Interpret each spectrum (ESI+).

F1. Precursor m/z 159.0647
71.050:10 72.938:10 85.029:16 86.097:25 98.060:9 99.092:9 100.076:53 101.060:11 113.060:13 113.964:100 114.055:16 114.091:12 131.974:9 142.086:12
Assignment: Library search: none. Formula: undetermined. Precursor loses CH2O2 to 113.060. Fragments with one fitting formula: 114.055 C5H8NO2+, 113.060 C6H9O2+, 101.060 C5H9O2+, 98.060 C5H8NO+, 85.029 C4H5O2+, 71.050 C4H7O+. Retention 1.7 min.

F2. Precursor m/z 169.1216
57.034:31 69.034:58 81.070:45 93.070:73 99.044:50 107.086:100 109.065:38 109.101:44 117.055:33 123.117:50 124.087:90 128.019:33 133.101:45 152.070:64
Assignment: C10H17O2+; most likely C10H16O2 as [M+H]+. No structure assigned. Retention 1.8 min.
Peak formulas, by exact mass: 57.034: C3H5O+; 69.034: C4H5O+; 81.070: C6H9+; 93.070: C7H9+; 99.044: C5H7O2+; 107.086: C8H11+; 109.065: C7H9O+; 109.101: C8H13+; 123.117: C9H15+; 133.101: C10H13+

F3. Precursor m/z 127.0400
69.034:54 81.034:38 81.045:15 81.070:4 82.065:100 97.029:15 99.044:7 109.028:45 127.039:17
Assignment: Ion formula C6H7O3+; adduct and structure open. Retention 1.7 min.
Peak formulas, by exact mass: 69.034: C4H5O+; 81.034: C5H5O+; 97.029: C5H5O2+; 99.044: C5H7O2+; 109.028: C6H5O2+; 127.039: C6H7O3+ (precursor)

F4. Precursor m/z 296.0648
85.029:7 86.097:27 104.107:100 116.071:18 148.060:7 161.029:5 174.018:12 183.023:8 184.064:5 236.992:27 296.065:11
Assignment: [M+K]+ of C8H20NO6P, probably Glycero-3-phosphocholine, C[N+](C)(C)CCOP(=O)([O-])OCC(O)CO. Likely class: Glycerophospholipids. Retention 1.9 min.
Ranked candidates for C8H20NO6P [M+K]+: Glycero-3-phosphocholine, C[N+](C)(C)CCOP(=O)([O-])OCC(O)CO 0.81; not listed 0.19
Peak formulas, by exact mass: 85.029: C4H5O2+; 86.097: C5H12N+; 104.107: C5H14NO+ choline; 116.071: C5H10NO2+; 236.992: C5H11KO6P+ (piece *CCOP(=O)([O-])OCC(O)CO); 296.065: C8H20KNO6P+ (precursor)

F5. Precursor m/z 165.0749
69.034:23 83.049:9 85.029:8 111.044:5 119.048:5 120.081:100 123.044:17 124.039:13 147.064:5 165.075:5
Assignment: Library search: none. Formula: undetermined. Retention 1.7 min.

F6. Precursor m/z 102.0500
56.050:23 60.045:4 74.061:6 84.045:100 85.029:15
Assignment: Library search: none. Formula: undetermined. Retention 1.8 min.

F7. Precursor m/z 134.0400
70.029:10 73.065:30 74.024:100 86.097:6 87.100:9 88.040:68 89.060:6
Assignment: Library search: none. Formula: undetermined. Fragments with one fitting formula: 89.060 C4H9O2+, 73.065 C4H9O+, 70.029 C3H4NO+. Retention 1.9 min.

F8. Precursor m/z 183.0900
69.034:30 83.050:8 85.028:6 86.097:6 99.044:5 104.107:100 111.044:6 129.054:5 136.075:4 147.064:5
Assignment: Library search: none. Formula: undetermined. Fragments with one fitting formula: 104.107 C5H14NO+, 86.097 C5H12N+. Often a marker: 104.107 (choline); isomers are possible. Retention 1.9 min.

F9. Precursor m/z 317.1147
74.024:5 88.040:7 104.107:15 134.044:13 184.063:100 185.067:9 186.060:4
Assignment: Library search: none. Tentative formulas, best first: C13H21N2O5S+ (score 0.08, explains 84%). Fragments with one fitting formula: 104.107 C5H14NO+, 88.040 C3H6NO2+, 74.024 C2H4NO2+. Retention 1.9 min.

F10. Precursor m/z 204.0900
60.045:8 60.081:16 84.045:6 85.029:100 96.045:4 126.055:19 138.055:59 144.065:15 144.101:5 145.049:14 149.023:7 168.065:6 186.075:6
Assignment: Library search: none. Formula: undetermined. Fragments with one fitting formula: 84.045 C4H6NO+, 60.081 C3H10N+, 60.045 C2H6NO+. Retention 1.9 min.

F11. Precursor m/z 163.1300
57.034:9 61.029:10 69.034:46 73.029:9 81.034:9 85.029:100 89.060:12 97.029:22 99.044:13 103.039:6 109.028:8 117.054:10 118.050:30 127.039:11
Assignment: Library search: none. Formula: undetermined. Fragments with one fitting formula: 89.060 C4H9O2+. Retention 1.7 min.

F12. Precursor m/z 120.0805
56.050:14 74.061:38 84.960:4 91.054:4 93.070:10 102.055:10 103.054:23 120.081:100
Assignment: Ion formula C8H10N+; adduct and structure open. Retention 1.9 min.

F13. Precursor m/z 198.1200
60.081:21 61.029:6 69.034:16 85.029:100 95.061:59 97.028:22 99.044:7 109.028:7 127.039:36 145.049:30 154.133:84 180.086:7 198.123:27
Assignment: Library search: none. Formula: undetermined. Fragments with one fitting formula: 61.029 C2H5O2+, 60.081 C3H10N+. Retention 1.8 min.

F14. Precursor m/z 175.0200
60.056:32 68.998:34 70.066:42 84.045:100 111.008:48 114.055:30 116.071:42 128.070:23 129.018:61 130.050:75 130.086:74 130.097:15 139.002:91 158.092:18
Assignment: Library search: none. Formula: undetermined. Retention 1.9 min.

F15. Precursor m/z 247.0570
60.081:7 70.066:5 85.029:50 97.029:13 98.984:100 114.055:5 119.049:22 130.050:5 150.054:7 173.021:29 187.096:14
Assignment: Best ion formula, uncertain: C8H16KO6+. This ion alone may not settle the call. Retention 2.0 min.
Peak formulas, by exact mass: 85.029: C4H5O2+; 97.029: C5H5O2+; 98.984: C2H4KO2+; 119.049: C8H7O+; 173.021: C5H10KO4+

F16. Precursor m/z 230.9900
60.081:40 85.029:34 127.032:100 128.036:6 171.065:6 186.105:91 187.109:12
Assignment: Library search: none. Formula: undetermined. Retention 1.8 min.

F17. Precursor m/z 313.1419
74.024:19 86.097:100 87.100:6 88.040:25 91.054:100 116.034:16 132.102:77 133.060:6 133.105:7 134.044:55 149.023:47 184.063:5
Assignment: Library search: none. Formula: undetermined. Fragments with one fitting formula: 91.054 C7H7+, 88.040 C3H6NO2+, 86.097 C5H12N+, 74.024 C2H4NO2+. Often a marker: 91.054 (benzyl or tropylium), 86.097 (leucine or isoleucine immonium); isomers are possible. Retention 1.8 min.

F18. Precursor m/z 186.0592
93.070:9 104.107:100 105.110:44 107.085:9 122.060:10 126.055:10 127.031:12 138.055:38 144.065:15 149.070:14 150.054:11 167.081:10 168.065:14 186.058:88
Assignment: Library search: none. Formula: undetermined. Fragments with one fitting formula: 122.060 C7H8NO+, 107.085 C8H11+, 93.070 C7H9+. Retention 1.9 min.

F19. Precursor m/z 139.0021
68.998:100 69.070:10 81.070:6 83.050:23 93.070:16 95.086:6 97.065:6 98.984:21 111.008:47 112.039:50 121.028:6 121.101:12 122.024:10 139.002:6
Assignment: Ion formula C6H3O4+; adduct and structure open. This scan alone may not settle the call. Retention 1.9 min.
Ranked candidates for C6H4O5 [M+H-H2O]+: 4-hydroxy-6-oxopyran-3-carboxylic acid, O=C(O)c1coc(=O)cc1O 0.13; 2-hydroxy-6-oxopyran-4-carboxylic acid, O=C(O)c1cc(O)oc(=O)c1 0.08; 4-hydroxy-6-oxopyran-2-carboxylic acid, O=C(O)c1cc(O)cc(=O)o1 0.07; not listed 0.72
Peak formulas, by exact mass: 68.998: C3HO2+; 111.008: C5H3O3+; 139.002: C6H3O4+ (precursor)

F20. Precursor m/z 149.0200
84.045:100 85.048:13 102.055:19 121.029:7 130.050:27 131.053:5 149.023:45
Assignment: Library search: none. Formula: undetermined. Retention 2.0 min.

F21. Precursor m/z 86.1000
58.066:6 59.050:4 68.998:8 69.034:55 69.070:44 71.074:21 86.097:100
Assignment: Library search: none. Formula: undetermined. Retention 1.9 min.

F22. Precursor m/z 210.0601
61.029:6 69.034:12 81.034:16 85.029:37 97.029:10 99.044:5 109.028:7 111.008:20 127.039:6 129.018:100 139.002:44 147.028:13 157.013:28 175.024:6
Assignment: [M+NH4]+ of C6H8O7, probably Citric acid, O=C(O)CC(O)(CC(=O)O)C(=O)O. Likely class: Carboxylic acids and derivatives. Retention 1.8 min.
Ranked candidates for C6H8O7 [M+NH4]+: Citric acid, O=C(O)CC(O)(CC(=O)O)C(=O)O 0.77; not listed 0.23
Peak formulas, by exact mass: 61.029: C2H5O2+; 69.034: C4H5O+; 81.034: C5H5O+; 85.029: C4H5O2+; 97.029: C5H5O2+; 99.044: C5H7O2+; 111.008: C5H3O3+; 129.018: C5H5O4+; 147.028: C5H7O5+; 157.013: C6H5O5+; 175.024: C6H7O6+

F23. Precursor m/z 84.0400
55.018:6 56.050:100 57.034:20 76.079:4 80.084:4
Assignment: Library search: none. Formula: undetermined. Retention 1.7 min.

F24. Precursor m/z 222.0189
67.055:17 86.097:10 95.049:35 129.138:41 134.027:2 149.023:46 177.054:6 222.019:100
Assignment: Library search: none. Formula: undetermined. Retention 1.8 min.

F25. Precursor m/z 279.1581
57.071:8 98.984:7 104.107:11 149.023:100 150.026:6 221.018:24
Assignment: C16H23O4+; most likely C16H22O4 as [M+H]+. No structure assigned. This scan alone may not settle the call. Retention 1.8 min.
Ranked candidates for C16H22O4 [M+H]+: Dibutyl phthalate, CCCCOC(=O)c1ccccc1C(=O)OCCCC 0.30; Diisobutyl phthalate, CC(C)COC(=O)c1ccccc1C(=O)OCC(C)C 0.06; MEHP, CCCCC(CC)COC(=O)c1ccccc1C(=O)O 0.04; Octyl hydrogen phthalate, CCCCCCCCOC(=O)c1ccccc1C(=O)O 0.03; not listed 0.57
Peak formulas, by exact mass: 57.071: C4H9+; 149.023: C8H5O3+

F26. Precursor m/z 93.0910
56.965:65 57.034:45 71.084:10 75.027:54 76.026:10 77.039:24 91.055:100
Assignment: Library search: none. Formula: undetermined. Retention 1.9 min.

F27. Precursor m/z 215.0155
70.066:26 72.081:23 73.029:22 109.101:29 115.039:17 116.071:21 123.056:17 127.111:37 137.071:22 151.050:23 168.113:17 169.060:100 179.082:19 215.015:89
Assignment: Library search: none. Formula: undetermined. Fragments with one fitting formula: 115.039 C5H7O3+, 73.029 C3H5O2+. Retention 1.8 min.

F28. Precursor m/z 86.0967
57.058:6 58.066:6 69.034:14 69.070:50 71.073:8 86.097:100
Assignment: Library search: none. Formula: undetermined. Precursor loses NH3 to 69.070, C2H4 to 58.066. Fragments with one fitting formula: 69.070 C5H9+, 58.066 C3H8N+. Retention 1.8 min.

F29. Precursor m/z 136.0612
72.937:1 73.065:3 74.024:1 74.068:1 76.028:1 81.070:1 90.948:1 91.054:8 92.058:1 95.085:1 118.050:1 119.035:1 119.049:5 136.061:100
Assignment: Best ion formula, uncertain: C5H6N5+. Retention 1.7 min.

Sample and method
Listed for the study as a whole: Bacteria, Fungi
MS platform: Q Exactive Plus
Material: building material coupon swab
Setting: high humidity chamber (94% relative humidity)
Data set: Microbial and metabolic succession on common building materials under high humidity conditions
